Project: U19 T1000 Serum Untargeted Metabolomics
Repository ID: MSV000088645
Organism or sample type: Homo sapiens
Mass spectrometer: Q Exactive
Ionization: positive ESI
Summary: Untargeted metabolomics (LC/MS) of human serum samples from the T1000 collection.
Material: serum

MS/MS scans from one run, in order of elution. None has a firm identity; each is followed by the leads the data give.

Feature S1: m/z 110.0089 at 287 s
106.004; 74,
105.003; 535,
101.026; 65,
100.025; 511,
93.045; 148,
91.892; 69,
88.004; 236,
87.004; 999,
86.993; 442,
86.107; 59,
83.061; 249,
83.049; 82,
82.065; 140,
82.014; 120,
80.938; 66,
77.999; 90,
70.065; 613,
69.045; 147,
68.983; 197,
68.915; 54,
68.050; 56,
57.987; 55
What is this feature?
Reads as magnesium adduct ion (MgC3H4NO2+). (p = 0.78)

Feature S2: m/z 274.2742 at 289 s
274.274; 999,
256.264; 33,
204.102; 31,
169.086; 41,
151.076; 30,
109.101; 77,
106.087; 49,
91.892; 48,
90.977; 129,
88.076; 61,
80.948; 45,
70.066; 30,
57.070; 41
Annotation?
Ion formula C16H36NO2+; adduct and structure open.

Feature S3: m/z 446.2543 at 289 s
415.212; 33,
408.486; 32,
343.236; 30,
336.697; 33,
315.341; 29,
281.138; 36,
242.925; 34,
158.964; 32,
147.066; 33,
135.081; 298 "C9H11O+",
129.055; 39,
128.954; 51,
120.089; 102,
119.086; 999 "C9H11+",
111.044; 44 "C6H7O2+",
107.086; 37,
106.951; 34,
91.891; 65,
90.977; 59,
85.029; 36,
72.038; 30,
69.034; 50 "C4H5O+"
Which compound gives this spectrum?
Likely formula C25H32O6 ([M+NH4]+, ion C25H36NO6+). (p = 0.87).
Ranked candidates for C25H32O6 [M+NH4]+: Cc1ccc(C2OC(C(O)CO)C3OC(c4ccc(C)c(C)c4)OC(C)C3O2)cc1C (0.13) | Cc1ccc(C2OC3COC(c4ccc(C(C)C)cc4)OC3C(C(O)CO)O2)cc1C (0.09) | Cc1ccc(C2OCC3OC(c4ccc(C(C)C)cc4)OC(C(O)CO)C3O2)cc1C (0.05) | something else (0.73)

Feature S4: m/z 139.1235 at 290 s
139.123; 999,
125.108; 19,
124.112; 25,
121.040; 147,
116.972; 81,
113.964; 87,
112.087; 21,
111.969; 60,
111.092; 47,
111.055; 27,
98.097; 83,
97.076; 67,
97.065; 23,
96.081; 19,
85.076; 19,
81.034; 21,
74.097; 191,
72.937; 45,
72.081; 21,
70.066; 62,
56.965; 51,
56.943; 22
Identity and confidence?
Tentative composition C8H15N2+. May be an in-source fragment.

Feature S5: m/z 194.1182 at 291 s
194.118; 999 "precursor",
172.978; 33,
149.961; 26,
149.061; 31 "C9H9O2+ (C2H7N lost)",
148.028; 23,
136.121; 33,
136.048; 73,
135.117; 228 "C10H15+ (CHNO2 lost)",
135.044; 507 "C8H7O2+ (C3H9N lost)",
133.086; 49,
131.951; 40,
130.017; 82,
126.972; 29,
125.964; 22,
121.101; 25 "C9H13+ (C2H3NO2 lost)",
107.086; 33 "C8H11+ (C3H5NO2 lost)",
107.049; 25 "C7H7O+ (C4H9NO lost)",
91.892; 25,
89.060; 283,
83.930; 29,
73.029; 38 "C3H5O2+",
58.066; 184 "C3H8N+"
Annotation?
Tentative composition C11H16NO2+. (p = 0.80).
Ranked candidates: (3-carboxyphenyl)methyl-trimethylazanium, C[N+](C)(C)Cc1cccc(C(=O)O)c1 as [M]+ (0.30) | (4-carboxyphenyl)methyl-trimethylazanium, C[N+](C)(C)Cc1ccc(C(=O)O)cc1 as [M]+ (0.17) | 1,3-Benzodioxolylbutanamine, CCC(N)Cc1ccc2c(c1)OCO2 as [M+H]+ (0.07) | something else (0.46)

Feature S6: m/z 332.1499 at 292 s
150.063; 111,
149.060; 999 "C9H9O2+",
135.003; 21,
128.954; 112,
105.034; 87 "C7H5O+",
91.891; 23,
82.945; 22,
80.948; 26
Identity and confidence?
Ion formula C18H22NO5+; adduct and structure open. This scan alone may not settle the call. (p = 0.95)

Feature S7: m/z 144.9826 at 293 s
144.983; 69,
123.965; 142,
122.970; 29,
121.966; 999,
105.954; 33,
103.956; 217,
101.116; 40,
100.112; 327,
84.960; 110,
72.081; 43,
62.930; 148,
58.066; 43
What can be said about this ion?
Likely inorganic or metal-containing ion. (p = 0.80)

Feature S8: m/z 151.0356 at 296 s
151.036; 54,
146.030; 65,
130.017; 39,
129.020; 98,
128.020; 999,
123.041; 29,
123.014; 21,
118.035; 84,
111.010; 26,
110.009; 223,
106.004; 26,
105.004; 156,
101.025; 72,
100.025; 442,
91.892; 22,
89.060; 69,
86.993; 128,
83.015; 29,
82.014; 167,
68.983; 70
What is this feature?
Reads as magnesium adduct ion (MgC5H7N2O2+). (p = 0.79)

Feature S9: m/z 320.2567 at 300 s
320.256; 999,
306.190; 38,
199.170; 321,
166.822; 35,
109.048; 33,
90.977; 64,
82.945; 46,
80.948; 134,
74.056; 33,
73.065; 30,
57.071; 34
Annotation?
By mass alone: 73.065 C4H9O+, 57.071 C4H9+.

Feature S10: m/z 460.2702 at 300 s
147.065; 24,
135.081; 248 "C9H11O+",
133.065; 33,
129.055; 27,
120.089; 101,
119.086; 999 "C9H11+",
107.086; 39,
90.977; 42,
69.034; 36,
64.978; 34
Identity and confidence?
Tentative composition C26H38NO6+. This scan alone may not settle the call. (p = 0.88)

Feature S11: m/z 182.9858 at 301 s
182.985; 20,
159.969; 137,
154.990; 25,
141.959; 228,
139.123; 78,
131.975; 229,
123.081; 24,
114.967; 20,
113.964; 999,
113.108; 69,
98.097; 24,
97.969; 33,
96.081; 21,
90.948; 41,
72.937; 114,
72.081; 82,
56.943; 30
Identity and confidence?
Likely inorganic or metal-containing ion. (p = 0.80)

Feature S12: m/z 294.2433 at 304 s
277.238; 74,
277.217; 207 "C18H29O2+ (NH3 lost)",
179.143; 135 "C12H19O+",
158.964; 318,
151.097; 287,
135.117; 108 "C10H15+",
133.086; 104,
121.102; 114 "C9H13+",
119.086; 73 "C9H11+",
107.086; 94 "C8H11+",
99.081; 106 "C6H11O+",
95.086; 111 "C7H11+",
93.070; 113 "C7H9+",
90.977; 999,
89.060; 546,
85.101; 86 "C6H13+",
81.070; 123 "C6H9+",
80.948; 139,
79.055; 73 "C6H7+",
71.086; 346 "C5H11+",
69.070; 111 "C5H9+",
57.070; 106 "C4H9+"
Identity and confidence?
Ion formula C18H32NO2+; adduct and structure open. (p = 1.00)

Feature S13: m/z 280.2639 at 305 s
280.264; 144 "precursor",
263.237; 158 "C18H31O+ (NH3 lost)",
245.226; 156 "C18H29+ (H2O + NH3 lost)",
225.102; 119,
219.175; 112,
147.117; 92 "C11H15+",
133.065; 999,
123.117; 81 "C9H15+",
121.102; 91 "C9H13+",
111.117; 85 "C8H15+",
109.101; 196 "C8H13+",
107.086; 104 "C8H11+",
97.101; 136 "C7H13+",
95.086; 320 "C7H11+",
90.977; 85,
83.086; 174 "C6H11+",
82.945; 250,
81.070; 257 "C6H9+",
71.086; 81 "C5H11+",
69.070; 193 "C5H9+",
67.055; 119 "C5H7+",
57.070; 119 "C4H9+"
What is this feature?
Ion formula C18H34NO+; adduct and structure open. (p = 1.00)

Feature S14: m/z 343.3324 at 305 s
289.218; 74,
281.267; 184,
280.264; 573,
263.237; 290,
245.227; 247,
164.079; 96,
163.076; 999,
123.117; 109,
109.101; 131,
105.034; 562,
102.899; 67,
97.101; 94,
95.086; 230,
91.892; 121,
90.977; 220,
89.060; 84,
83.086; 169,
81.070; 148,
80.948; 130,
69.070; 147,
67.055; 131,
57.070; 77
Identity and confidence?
Tentative composition C20H43N2O2+. Another ion of the same compound would help confirm this.

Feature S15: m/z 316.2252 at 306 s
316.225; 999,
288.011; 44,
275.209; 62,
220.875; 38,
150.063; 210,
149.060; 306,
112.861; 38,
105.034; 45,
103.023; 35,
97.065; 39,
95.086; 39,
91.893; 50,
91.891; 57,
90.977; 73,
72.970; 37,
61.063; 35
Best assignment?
Ion formula C18H31NNaO2+; adduct and structure open. Another ion of the same compound would help confirm this.

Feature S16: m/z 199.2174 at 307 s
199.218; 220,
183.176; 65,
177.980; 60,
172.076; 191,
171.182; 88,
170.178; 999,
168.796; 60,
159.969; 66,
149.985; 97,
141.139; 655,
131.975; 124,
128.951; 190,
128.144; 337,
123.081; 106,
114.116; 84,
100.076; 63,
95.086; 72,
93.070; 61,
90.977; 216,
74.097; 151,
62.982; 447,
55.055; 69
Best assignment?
By mass alone: 141.139 C8H17N2+, 128.144 C8H18N+, 74.097 C4H12N+, 55.055 C4H7+.

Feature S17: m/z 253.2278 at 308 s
253.228; 999 "precursor",
212.238; 132,
210.222; 250 "C14H28N+ (HNCO lost)",
193.195; 66 "C14H25+ (CH4N2O lost)",
155.118; 60 "C8H15N2O+ (C7H14 lost)",
141.103; 63 "C7H13N2O+",
127.087; 135 "C6H11N2O+",
126.128; 72 "C8H16N+",
123.117; 108 "C9H15+",
123.042; 60,
109.101; 217 "C8H13+",
97.101; 59 "C7H13+",
95.086; 139 "C7H11+",
87.044; 125,
82.945; 59,
81.070; 81 "C6H9+",
73.040; 126 "C2H5N2O+",
71.086; 59 "C5H11+",
69.070; 149 "C5H9+",
60.045; 64 "C2H6NO+",
57.070; 58 "C4H9+",
55.055; 109 "C4H7+"
Which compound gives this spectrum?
Tentative composition C15H29N2O+. This scan alone may not settle the call. (p = 0.78)

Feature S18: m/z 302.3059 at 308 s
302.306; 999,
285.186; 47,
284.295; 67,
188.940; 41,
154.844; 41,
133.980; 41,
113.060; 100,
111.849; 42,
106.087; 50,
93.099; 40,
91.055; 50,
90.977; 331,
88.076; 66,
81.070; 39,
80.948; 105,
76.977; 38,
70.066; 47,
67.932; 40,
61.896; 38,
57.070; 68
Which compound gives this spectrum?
Likely formula C18H39NO2 ([M+H]+, ion C18H40NO2+).

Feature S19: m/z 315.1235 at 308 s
299.222; 34,
275.210; 83,
263.202; 22,
246.946; 27,
150.063; 101,
149.060; 999 "C9H9O2+",
105.034; 130 "C7H5O+",
95.086; 31,
90.977; 95,
81.070; 28,
80.948; 27,
64.978; 64,
57.070; 23
What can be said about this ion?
Tentative composition C18H19O5+. Another ion of the same compound would help confirm this. (p = 0.75)

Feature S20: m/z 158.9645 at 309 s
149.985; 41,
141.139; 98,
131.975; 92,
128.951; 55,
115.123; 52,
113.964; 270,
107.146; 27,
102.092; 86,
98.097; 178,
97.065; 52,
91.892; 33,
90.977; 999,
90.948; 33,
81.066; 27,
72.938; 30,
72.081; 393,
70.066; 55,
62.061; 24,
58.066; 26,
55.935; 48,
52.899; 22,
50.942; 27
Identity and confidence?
Likely inorganic or metal-containing ion. This scan alone may not settle the call. (p = 0.78)

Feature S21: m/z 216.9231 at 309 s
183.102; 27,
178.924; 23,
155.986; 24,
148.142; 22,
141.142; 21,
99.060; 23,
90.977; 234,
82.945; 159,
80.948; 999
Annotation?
Reads as salt cluster ion (C2O2ClF3Na3+). (p = 0.97)

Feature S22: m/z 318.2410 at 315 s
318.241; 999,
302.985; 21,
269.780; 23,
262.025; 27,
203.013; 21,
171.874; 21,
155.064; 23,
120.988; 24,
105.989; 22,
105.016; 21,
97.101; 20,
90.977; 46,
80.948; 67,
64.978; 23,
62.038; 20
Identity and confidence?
Ion formula C18H33NNaO2+; adduct and structure open. Another ion of the same compound would help confirm this.
